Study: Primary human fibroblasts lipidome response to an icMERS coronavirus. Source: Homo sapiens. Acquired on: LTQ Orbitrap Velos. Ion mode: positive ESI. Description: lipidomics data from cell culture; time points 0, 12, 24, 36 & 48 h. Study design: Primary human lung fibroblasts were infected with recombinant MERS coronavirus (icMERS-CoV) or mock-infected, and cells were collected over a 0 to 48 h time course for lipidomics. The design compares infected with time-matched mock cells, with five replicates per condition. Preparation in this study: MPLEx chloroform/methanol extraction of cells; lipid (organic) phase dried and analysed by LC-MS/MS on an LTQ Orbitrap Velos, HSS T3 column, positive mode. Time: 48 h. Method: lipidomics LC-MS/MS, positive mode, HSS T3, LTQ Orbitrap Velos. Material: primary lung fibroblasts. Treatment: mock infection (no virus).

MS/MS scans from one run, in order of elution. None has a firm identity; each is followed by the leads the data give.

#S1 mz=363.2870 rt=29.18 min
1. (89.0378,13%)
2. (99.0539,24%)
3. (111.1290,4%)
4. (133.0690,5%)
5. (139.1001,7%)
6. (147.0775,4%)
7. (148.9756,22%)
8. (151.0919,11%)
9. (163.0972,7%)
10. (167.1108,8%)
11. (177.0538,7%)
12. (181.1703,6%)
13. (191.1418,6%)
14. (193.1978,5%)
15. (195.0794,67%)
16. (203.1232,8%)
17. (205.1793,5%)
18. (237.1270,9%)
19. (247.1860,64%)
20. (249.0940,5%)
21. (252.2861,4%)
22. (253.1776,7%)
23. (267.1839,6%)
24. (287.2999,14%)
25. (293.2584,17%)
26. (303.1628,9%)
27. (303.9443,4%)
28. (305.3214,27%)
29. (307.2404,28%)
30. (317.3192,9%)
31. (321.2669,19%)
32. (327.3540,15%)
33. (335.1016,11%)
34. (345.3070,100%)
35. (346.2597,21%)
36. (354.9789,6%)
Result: Precursor loses NH3 to 346.2597. Low-mass fragments fit 89.0378 C7H5+.

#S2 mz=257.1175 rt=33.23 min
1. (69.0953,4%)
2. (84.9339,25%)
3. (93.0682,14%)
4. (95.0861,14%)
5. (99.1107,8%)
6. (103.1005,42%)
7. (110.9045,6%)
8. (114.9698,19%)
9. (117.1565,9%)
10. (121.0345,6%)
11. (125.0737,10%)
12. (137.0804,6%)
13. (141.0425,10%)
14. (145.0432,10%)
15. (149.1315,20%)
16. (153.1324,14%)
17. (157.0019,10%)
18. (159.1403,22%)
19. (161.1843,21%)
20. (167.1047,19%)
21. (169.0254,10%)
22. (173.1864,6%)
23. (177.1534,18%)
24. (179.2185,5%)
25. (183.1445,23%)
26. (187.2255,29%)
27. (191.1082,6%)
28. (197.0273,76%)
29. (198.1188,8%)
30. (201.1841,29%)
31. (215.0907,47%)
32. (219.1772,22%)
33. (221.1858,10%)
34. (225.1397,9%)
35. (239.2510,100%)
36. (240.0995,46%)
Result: Ion formula probably C16H17O3+. This scan alone may not settle the call. Some main peaks are unassigned, so the spectrum may be mixed.

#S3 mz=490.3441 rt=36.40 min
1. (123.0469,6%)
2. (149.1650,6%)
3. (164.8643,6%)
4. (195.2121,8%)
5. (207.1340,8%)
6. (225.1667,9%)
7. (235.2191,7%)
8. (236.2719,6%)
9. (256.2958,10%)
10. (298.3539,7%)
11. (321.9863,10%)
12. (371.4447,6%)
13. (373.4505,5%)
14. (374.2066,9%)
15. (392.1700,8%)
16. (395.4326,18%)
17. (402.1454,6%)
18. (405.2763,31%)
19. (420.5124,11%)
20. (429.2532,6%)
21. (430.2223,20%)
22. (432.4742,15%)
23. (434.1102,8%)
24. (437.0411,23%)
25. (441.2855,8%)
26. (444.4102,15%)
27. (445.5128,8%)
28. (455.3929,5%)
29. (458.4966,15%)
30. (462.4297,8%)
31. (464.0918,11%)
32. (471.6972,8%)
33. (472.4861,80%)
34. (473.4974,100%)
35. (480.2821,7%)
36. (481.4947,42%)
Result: Ion formula probably C29H49NO3P+. This ion alone may not settle the call. Some main peaks are unassigned, so the spectrum may be mixed.
